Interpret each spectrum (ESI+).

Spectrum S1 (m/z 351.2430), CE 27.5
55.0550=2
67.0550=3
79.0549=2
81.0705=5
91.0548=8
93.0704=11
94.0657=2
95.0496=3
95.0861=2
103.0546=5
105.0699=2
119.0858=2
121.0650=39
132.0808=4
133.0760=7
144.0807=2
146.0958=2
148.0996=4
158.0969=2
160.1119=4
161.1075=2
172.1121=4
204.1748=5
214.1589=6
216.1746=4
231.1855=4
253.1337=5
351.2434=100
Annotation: Tentative composition C23H31N2O+. Estimated probability 0.89.
Peak formulas, by exact mass: 55.0550 C4H7+; 67.0550 C5H7+; 79.0549 C6H7+; 81.0705 C6H9+; 91.0548 C7H7+; 93.0704 C7H9+; 94.0657 C6H8N+; 95.0496 C6H7O+; 95.0861 C7H11+; 103.0546 C8H7+; 105.0699 C8H9+; 119.0858 C9H11+; 121.0650 C8H9O+; 132.0808 C9H10N+; 133.0760 C8H9N2+; 144.0807 C10H10N+; 146.0958 C10H12N+; 148.0996 C9H12N2+•; 158.0969 C11H12N+; 160.1119 C11H14N+; 161.1075 C10H13N2+; 172.1121 C12H14N+; 204.1748 C14H22N+; 214.1589 C15H20N+; 216.1746 C15H22N+; 231.1855 C15H23N2+; 253.1337 C16H17N2O+ (loss of C7H14); 351.2434 C23H31N2O+ precursor

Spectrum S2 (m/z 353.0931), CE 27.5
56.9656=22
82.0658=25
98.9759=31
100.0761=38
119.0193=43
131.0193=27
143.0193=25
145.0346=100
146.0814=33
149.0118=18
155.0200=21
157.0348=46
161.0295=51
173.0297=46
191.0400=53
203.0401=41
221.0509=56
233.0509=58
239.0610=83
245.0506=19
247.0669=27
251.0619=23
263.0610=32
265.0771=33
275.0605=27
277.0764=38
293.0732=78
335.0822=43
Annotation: Losses from the precursor: C2H4O2 to 293.0732, C5H8O4 to 221.0509, C6H10O5 to 191.0400, C6H12O6 to 173.0297. Fragments with one fitting formula: 146.0814 C6H12NO3+, 100.0761 C5H10NO+.

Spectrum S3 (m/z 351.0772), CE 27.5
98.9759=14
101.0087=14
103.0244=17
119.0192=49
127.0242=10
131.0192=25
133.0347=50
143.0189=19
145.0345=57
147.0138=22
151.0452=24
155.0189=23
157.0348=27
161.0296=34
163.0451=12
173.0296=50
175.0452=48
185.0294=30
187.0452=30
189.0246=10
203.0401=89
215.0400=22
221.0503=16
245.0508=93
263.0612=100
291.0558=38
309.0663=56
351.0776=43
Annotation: Losses from the precursor: C2H2O to 309.0663, C2H4O2 to 291.0558, C6H10O5 to 189.0246, C6H8O6 to 175.0452.

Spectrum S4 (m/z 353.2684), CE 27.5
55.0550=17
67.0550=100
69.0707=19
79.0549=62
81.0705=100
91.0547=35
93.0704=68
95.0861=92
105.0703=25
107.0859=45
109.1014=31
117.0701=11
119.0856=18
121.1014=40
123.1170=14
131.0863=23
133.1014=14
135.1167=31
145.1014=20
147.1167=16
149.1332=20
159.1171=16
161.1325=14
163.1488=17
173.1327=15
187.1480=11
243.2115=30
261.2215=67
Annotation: Tentatively the lipid MG 18:3 (C21H36O4, [M+H]+). Estimated probability 0.57.
Peak formulas, by exact mass: 55.0550 C4H7+; 67.0550 C5H7+; 69.0707 C5H9+; 79.0549 C6H7+; 81.0705 C6H9+; 91.0547 C7H7+; 93.0704 C7H9+; 95.0861 C7H11+; 105.0703 C8H9+; 107.0859 C8H11+; 109.1014 C8H13+; 117.0701 C9H9+; 119.0856 C9H11+; 121.1014 C9H13+; 123.1170 C9H15+; 131.0863 C10H11+; 133.1014 C10H13+; 135.1167 C10H15+; 145.1014 C11H13+; 147.1167 C11H15+; 149.1332 C11H17+; 159.1171 C12H15+; 161.1325 C12H17+; 163.1488 C12H19+; 173.1327 C13H17+; 187.1480 C14H19+; 243.2115 C18H27+; 261.2215 C18H29O+ (loss of C3H8O3)

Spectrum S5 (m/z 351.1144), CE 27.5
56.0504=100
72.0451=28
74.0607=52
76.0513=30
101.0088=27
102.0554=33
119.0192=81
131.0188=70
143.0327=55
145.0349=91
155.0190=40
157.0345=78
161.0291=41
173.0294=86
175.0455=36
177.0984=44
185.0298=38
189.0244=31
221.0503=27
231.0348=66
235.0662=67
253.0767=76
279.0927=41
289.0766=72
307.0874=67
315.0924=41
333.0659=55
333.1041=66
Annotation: Losses from the precursor: H2O to 333.1041, 2 H2O to 315.0924. Fragments with one fitting formula: 102.0554 C4H8NO2+.

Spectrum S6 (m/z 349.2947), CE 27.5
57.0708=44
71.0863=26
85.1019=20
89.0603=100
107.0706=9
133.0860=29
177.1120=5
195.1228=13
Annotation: Likely 2-[2-[2-(2-undecoxyethoxy)ethoxy]ethoxy]ethanol, CCCCCCCCCCCOCCOCCOCCOCCO or a close isomer (C19H40O5, [M+H]+). Estimated probability 0.71.
Structure candidates for C19H40O5 [M+H]+, most likely first: 2-[2-[2-(2-undecoxyethoxy)ethoxy]ethoxy]ethanol, CCCCCCCCCCCOCCOCCOCCOCCO (71%); none of these (29%)
Peak formulas, by exact mass: 57.0708 C4H9+; 71.0863 C5H11+; 85.1019 C6H13+; 107.0706 C4H11O3+; 195.1228 C8H19O5+

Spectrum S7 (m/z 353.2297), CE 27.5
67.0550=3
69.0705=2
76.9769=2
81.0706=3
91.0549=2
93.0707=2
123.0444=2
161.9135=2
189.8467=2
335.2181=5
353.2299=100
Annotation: Ion C18H34NaO5+, likely [M+Na]+ of C18H34O5; structure open. Estimated probability 0.74.
Peak formulas, by exact mass: 67.0550 C5H7+; 69.0705 C5H9+; 81.0706 C6H9+; 91.0549 C7H7+; 93.0707 C7H9+; 123.0444 C7H7O2+; 353.2299 C18H34NaO5+ precursor

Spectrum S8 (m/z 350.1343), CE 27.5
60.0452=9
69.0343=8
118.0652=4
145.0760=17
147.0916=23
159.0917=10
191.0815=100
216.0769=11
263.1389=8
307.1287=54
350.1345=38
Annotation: Ion C16H20N3O6+, likely [M+H]+ of C16H19N3O6; structure open. Estimated probability 0.75.
Peak formulas, by exact mass: 60.0452 C2H6NO+; 69.0343 C4H5O+; 118.0652 C8H8N+; 145.0760 C9H9N2+; 147.0916 C9H11N2+; 159.0917 C10H11N2+; 191.0815 C10H11N2O2+; 216.0769 C11H10N3O2+; 263.1389 C14H19N2O3+ (loss of C2HNO3); 307.1287 C15H19N2O5+ (loss of HNCO); 350.1345 C16H20N3O6+ precursor

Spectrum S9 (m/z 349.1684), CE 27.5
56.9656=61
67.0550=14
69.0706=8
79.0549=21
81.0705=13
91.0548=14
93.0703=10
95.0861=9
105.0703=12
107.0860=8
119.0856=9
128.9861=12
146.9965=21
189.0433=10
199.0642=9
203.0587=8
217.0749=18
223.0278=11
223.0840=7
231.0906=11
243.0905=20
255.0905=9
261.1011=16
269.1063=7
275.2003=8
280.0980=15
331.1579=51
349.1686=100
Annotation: Likely calcium adduct ion: CaC18H29O4+. Estimated probability 0.56.

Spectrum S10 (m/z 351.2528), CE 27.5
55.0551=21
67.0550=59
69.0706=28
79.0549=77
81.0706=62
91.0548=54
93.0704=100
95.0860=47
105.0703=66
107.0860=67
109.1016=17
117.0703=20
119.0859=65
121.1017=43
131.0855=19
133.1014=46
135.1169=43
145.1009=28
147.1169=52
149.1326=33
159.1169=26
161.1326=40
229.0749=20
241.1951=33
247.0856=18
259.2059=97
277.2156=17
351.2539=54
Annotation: Ion C21H35O4+, likely [M+H]+ of C21H34O4; structure open. Estimated probability 0.93.
Peak formulas, by exact mass: 55.0551 C4H7+; 67.0550 C5H7+; 69.0706 C5H9+; 79.0549 C6H7+; 81.0706 C6H9+; 91.0548 C7H7+; 93.0704 C7H9+; 95.0860 C7H11+; 105.0703 C8H9+; 107.0860 C8H11+; 109.1016 C8H13+; 117.0703 C9H9+; 119.0859 C9H11+; 121.1017 C9H13+; 131.0855 C10H11+; 133.1014 C10H13+; 135.1169 C10H15+; 145.1009 C11H13+; 147.1169 C11H15+; 149.1326 C11H17+; 159.1169 C12H15+; 161.1326 C12H17+; 241.1951 C18H25+; 259.2059 C18H27O+ (loss of C3H8O3); 277.2156 C18H29O2+ (loss of C3H6O2); 351.2539 C21H35O4+ precursor

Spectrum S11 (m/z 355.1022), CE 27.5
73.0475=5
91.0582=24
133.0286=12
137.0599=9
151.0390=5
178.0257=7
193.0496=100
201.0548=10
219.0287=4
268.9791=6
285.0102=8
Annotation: Tentatively Scopolin, COc1cc2ccc(=O)oc2cc1OC1OC(CO)C(O)C(O)C1O or a related isomer (C16H18O9, [M+H]+). Estimated probability 0.57.
Structure candidates for C16H18O9 [M+H]+, most likely first: Scopolin, COc1cc2ccc(=O)oc2cc1OC1OC(CO)C(O)C(O)C1O (57%); Magnolioside, COc1cc2oc(=O)ccc2cc1OC1OC(CO)C(O)C(O)C1O (5%); none of these (38%)
Peak formulas, by exact mass: 133.0286 C8H5O2+; 137.0599 C8H9O2+; 151.0390 C8H7O3+; 193.0496 C10H9O4+; 201.0548 C12H9O3+; 219.0287 C11H7O5+

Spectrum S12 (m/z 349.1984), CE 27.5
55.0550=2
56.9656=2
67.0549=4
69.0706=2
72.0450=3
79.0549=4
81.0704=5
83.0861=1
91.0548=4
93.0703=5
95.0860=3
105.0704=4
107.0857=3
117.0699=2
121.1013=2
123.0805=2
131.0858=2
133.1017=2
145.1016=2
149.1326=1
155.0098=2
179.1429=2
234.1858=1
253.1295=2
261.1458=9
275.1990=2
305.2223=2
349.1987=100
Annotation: Ion C18H30NaO5+, likely [M+Na]+ of C18H30O5; structure open. Estimated probability 0.90.
Peak formulas, by exact mass: 55.0550 C4H7+; 67.0549 C5H7+; 69.0706 C5H9+; 79.0549 C6H7+; 81.0704 C6H9+; 83.0861 C6H11+; 91.0548 C7H7+; 93.0703 C7H9+; 95.0860 C7H11+; 105.0704 C8H9+; 107.0857 C8H11+; 117.0699 C9H9+; 121.1013 C9H13+; 123.0805 C8H11O+; 131.0858 C10H11+; 133.1017 C10H13+; 145.1016 C11H13+; 149.1326 C11H17+; 179.1429 C12H19O+; 261.1458 C14H22NaO3+ (loss of C4H8O2); 275.1990 C16H28NaO2+ (loss of C2H2O3); 349.1987 C18H30NaO5+ precursor

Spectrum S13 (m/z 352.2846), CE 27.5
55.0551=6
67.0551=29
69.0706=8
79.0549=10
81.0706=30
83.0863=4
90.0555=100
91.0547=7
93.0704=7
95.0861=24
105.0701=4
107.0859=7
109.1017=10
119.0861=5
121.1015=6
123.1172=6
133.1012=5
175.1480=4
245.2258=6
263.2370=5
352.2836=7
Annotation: Tentatively the lipid FA 18:2 amide of alanine (C21H37NO3, [M+H]+). Estimated probability 0.64.
Peak formulas, by exact mass: 55.0551 C4H7+; 67.0551 C5H7+; 69.0706 C5H9+; 79.0549 C6H7+; 81.0706 C6H9+; 83.0863 C6H11+; 90.0555 C3H8NO2+; 91.0547 C7H7+; 93.0704 C7H9+; 95.0861 C7H11+; 105.0701 C8H9+; 107.0859 C8H11+; 109.1017 C8H13+; 119.0861 C9H11+; 121.1015 C9H13+; 123.1172 C9H15+; 133.1012 C10H13+; 175.1480 C13H19+; 245.2258 C18H29+; 263.2370 C18H31O+ (loss of C3H7NO2); 352.2836 C21H38NO3+ precursor

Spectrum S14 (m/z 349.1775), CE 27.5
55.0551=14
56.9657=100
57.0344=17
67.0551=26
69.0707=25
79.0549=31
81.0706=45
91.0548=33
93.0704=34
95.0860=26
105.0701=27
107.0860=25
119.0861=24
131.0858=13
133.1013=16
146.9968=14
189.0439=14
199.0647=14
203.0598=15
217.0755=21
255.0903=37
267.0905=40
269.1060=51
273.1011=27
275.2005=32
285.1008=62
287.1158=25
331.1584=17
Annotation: Reads as metal adduct ion. Estimated probability 0.51.

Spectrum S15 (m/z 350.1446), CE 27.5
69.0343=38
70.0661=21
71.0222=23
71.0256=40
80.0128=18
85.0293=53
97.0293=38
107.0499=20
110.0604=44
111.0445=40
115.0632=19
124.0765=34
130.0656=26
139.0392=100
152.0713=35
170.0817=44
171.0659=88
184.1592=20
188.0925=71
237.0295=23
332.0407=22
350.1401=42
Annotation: Tentative composition C14H24NO9+. Estimated probability 0.80.
Structure candidates, most likely first: Koaburaside, COc1cc(OC2OC(CO)C(O)C(O)C2O)cc(OC)c1O as [M+NH4]+ (30%); OCC1OC(CO)(C2C=N2)CC1OC1OC(CO)C(O)C(O)C1O as [M+H]+ (6%); COc1ccc(O)c(OC2OC(CO)C(O)C(O)C2O)c1OC as [M+NH4]+ (5%); none of these (59%)
Peak formulas, by exact mass: 69.0343 C4H5O+; 70.0661 C4H8N+; 80.0128 C4H2NO+; 85.0293 C4H5O2+; 97.0293 C5H5O2+; 107.0499 C7H7O+; 110.0604 C6H8NO+; 111.0445 C6H7O2+; 124.0765 C7H10NO+; 130.0656 C9H8N+; 139.0392 C7H7O3+; 152.0713 C8H10NO2+; 170.0817 C8H12NO3+; 171.0659 C8H11O4+; 188.0925 C8H14NO4+

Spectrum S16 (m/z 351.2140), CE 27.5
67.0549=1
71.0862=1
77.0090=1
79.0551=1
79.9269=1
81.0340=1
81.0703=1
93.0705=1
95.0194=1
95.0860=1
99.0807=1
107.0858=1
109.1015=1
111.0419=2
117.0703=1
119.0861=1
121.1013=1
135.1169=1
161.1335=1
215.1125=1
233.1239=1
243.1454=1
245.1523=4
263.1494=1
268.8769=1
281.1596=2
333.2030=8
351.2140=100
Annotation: Tentative composition C18H32NaO5+. Estimated probability 0.57.
Peak formulas, by exact mass: 67.0549 C5H7+; 71.0862 C5H11+; 79.0551 C6H7+; 81.0340 C5H5O+; 81.0703 C6H9+; 93.0705 C7H9+; 95.0860 C7H11+; 99.0807 C6H11O+; 107.0858 C8H11+; 109.1015 C8H13+; 111.0419 C4H8NaO2+; 117.0703 C9H9+; 119.0861 C9H11+; 121.1013 C9H13+; 135.1169 C10H15+; 161.1335 C12H17+; 245.1523 C14H22NaO2+; 333.2030 C18H30NaO4+ (loss of H2O); 351.2140 C18H32NaO5+ precursor

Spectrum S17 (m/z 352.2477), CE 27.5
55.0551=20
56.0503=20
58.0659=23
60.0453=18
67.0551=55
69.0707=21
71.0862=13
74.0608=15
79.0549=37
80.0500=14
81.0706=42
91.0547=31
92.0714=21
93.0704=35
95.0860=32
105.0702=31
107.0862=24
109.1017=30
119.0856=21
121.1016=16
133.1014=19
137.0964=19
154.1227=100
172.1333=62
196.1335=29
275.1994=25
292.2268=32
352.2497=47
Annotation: Losses from the precursor: C2H4O2 to 292.2268. Fragments with one fitting formula: 172.1333 C9H18NO2+, 154.1227 C9H16NO+, 137.0964 C9H13O+, 133.1014 C10H13+, 121.1016 C9H13+, 119.0856 C9H11+, 109.1017 C8H13+, 105.0702 C8H9+, 95.0860 C7H11+, 93.0704 C7H9+, 91.0547 C7H7+.

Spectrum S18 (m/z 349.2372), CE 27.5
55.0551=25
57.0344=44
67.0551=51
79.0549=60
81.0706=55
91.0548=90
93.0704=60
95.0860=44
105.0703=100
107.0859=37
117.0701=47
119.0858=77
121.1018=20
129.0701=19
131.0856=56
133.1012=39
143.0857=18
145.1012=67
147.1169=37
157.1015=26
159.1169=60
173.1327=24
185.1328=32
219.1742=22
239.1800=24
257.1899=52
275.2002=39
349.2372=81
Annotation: Tentatively the lipid MG 18:4;O (C21H34O5, [M+H-H2O]+). Estimated probability 0.55.
Peak formulas, by exact mass: 55.0551 C4H7+; 57.0344 C3H5O+; 67.0551 C5H7+; 79.0549 C6H7+; 81.0706 C6H9+; 91.0548 C7H7+; 93.0704 C7H9+; 95.0860 C7H11+; 105.0703 C8H9+; 107.0859 C8H11+; 117.0701 C9H9+; 119.0858 C9H11+; 121.1018 C9H13+; 129.0701 C10H9+; 131.0856 C10H11+; 133.1012 C10H13+; 143.0857 C11H11+; 145.1012 C11H13+; 147.1169 C11H15+; 157.1015 C12H13+; 159.1169 C12H15+; 173.1327 C13H17+; 185.1328 C14H17+; 219.1742 C15H23O+; 239.1800 C18H23+; 257.1899 C18H25O+ (loss of C3H8O3); 275.2002 C18H27O2+ (loss of C3H6O2); 349.2372 C21H33O4+ precursor

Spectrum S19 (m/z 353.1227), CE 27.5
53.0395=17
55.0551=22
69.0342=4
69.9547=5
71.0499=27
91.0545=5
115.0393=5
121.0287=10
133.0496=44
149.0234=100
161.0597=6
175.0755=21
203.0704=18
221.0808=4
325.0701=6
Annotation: Ion C17H21O8+, likely [M+H]+ of C17H20O8; structure open. Estimated probability 0.78.
Peak formulas, by exact mass: 53.0395 C4H5+; 55.0551 C4H7+; 69.0342 C4H5O+; 71.0499 C4H7O+; 91.0545 C7H7+; 115.0393 C5H7O3+; 121.0287 C7H5O2+; 133.0496 C5H9O4+; 149.0234 C8H5O3+; 161.0597 C10H9O2+; 175.0755 C11H11O2+; 203.0704 C12H11O3+; 221.0808 C12H13O4+

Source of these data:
Organism listed for the study: Indigofera bungeana
Mass spectrometer: Q Exactive
Title: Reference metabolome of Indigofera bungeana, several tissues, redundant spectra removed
